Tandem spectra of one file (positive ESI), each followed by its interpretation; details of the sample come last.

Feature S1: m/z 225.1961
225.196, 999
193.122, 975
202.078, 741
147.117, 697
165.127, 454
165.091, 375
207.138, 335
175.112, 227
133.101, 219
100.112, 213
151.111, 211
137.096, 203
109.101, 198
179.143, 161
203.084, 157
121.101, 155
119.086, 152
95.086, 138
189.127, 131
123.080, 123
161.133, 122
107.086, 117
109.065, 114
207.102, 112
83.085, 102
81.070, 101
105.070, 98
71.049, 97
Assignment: Best ion formula, uncertain: C13H25N2O+. This spectrum alone may not be enough to confirm it. It comes off at 7.8 min.
Candidates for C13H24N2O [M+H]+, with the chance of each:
  0.15 Dicyclohexylurea, O=C(NC1CCCCC1)NC1CCCCC1
  0.85 none of these

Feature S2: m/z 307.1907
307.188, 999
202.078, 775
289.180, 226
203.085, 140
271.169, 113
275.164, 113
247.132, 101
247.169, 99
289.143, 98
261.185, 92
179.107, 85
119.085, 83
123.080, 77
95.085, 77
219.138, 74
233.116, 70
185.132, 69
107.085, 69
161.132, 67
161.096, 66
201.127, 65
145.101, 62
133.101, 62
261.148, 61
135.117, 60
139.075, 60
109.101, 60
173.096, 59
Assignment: Precursor loses H2O to 289.180, CH4O to 275.164, 2 H2O to 271.169, C2H4O2 to 247.169. Fragments with one fitting formula: 119.085 C9H11+, 107.085 C8H11+, 95.085 C7H11+. It comes off at 7.9 min.

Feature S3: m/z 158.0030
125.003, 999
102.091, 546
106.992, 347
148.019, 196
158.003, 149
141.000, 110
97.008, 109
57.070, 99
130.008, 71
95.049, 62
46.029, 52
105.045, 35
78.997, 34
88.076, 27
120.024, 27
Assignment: No confident match or formula. It comes off at 7.9 min.

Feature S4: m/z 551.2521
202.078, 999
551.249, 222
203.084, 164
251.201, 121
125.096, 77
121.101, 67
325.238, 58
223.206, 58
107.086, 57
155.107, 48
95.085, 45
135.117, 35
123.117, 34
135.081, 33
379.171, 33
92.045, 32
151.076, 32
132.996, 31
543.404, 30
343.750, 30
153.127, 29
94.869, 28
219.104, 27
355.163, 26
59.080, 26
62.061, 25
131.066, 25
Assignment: Fragments with one fitting formula: 125.096 C8H13O+, 107.086 C8H11+. It comes off at 7.9 min.

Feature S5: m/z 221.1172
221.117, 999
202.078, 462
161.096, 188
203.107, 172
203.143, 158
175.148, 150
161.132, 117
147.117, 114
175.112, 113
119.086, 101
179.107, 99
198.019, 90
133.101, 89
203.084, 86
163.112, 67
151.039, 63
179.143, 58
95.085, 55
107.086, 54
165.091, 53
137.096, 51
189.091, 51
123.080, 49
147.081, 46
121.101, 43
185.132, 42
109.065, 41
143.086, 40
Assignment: Best ion formula, uncertain: C13H17O3+. This spectrum alone may not be enough to confirm it. It comes off at 7.9 min.

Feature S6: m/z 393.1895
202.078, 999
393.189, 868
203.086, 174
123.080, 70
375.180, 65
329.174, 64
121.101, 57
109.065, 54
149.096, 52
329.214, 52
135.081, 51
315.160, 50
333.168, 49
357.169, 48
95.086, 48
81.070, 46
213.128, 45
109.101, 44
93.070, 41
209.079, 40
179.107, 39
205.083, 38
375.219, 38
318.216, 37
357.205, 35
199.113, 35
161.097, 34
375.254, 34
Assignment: Best ion formula, uncertain: C21H29O7+. A better scan would help confirm this. It comes off at 7.9 min.

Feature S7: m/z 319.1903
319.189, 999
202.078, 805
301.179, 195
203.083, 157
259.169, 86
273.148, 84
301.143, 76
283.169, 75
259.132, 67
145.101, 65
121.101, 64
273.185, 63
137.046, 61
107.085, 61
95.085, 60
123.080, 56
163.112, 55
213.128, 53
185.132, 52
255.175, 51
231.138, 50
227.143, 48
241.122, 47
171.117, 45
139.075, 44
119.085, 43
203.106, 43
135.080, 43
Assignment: Composition C19H27O4+; not identified further. It comes off at 7.9 min.

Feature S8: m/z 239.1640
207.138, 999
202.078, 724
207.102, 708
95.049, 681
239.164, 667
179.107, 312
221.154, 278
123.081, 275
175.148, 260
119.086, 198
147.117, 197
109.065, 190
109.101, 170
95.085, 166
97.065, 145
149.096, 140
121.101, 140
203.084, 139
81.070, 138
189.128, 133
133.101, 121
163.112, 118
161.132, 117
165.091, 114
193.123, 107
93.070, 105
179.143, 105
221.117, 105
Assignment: C14H23O3+; most likely C14H22O3 as [M+H]+. No structure assigned. It comes off at 7.9 min.

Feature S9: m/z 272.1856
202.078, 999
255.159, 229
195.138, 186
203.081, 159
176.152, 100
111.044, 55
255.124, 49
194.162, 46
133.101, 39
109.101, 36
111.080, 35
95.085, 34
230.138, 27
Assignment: Composition C14H26NO4+; not identified further. This ion alone may not settle the call. Some main peaks are unassigned, so the spectrum may be mixed. It comes off at 7.9 min.

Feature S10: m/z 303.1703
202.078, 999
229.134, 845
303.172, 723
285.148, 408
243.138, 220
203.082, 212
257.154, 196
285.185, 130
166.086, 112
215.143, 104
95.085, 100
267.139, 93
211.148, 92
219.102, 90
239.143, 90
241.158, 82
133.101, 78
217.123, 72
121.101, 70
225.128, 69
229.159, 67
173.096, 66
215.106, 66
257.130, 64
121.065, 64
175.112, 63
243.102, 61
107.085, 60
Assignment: Fragments with one fitting formula: 166.086 C9H12NO2+, 133.101 C10H13+, 95.085 C7H11+. It comes off at 8.0 min.

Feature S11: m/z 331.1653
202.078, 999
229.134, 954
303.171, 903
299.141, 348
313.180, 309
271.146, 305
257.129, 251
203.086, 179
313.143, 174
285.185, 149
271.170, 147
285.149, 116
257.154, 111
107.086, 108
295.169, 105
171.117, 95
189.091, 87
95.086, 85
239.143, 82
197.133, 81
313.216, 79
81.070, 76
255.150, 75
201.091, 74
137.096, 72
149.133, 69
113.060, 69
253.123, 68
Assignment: Best ion formula, uncertain: C18H23N2O4+. It comes off at 8.0 min.

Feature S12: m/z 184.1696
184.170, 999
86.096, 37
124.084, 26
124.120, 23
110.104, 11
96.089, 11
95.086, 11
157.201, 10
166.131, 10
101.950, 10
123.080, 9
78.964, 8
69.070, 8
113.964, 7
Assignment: C11H22NO+; most likely C11H21NO as [M+H]+. No structure assigned. It comes off at 8.0 min.

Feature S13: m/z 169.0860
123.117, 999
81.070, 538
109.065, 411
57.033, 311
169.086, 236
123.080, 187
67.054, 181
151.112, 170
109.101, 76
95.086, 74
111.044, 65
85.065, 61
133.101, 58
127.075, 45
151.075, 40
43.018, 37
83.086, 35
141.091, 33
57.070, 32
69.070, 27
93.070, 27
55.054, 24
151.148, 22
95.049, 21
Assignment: C9H13O3+; most likely C9H12O3 as [M+H]+. No structure assigned. It comes off at 8.0 min.

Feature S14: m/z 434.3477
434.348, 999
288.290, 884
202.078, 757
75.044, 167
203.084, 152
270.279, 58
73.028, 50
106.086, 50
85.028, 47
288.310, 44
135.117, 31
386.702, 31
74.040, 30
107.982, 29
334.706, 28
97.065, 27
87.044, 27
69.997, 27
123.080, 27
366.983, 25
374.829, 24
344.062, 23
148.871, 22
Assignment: Precursor loses C6H10O4 to 288.290. Fragments with one fitting formula: 106.086 C4H12NO2+, 75.044 C3H7O2+, 73.028 C3H5O2+. It comes off at 8.0 min.

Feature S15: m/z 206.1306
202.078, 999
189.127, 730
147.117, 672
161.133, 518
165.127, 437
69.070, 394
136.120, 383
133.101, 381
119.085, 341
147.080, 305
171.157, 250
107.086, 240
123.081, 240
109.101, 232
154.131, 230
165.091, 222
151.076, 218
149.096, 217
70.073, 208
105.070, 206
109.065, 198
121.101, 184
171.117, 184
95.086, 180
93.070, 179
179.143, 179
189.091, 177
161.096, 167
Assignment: Fragments with one fitting formula: 165.127 C11H17O+, 161.133 C12H17+, 147.117 C11H15+. It comes off at 8.1 min.

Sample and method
Listed for the study as a whole: Synechococcus, environmental samples
Mass spectrometer: Orbitrap Exploris 480
Material: DOM extract with high algal extract (45 ug)
Method: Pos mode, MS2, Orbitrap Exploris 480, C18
Data set: DOM Interlab Ring Trial LCMS - Lab 26
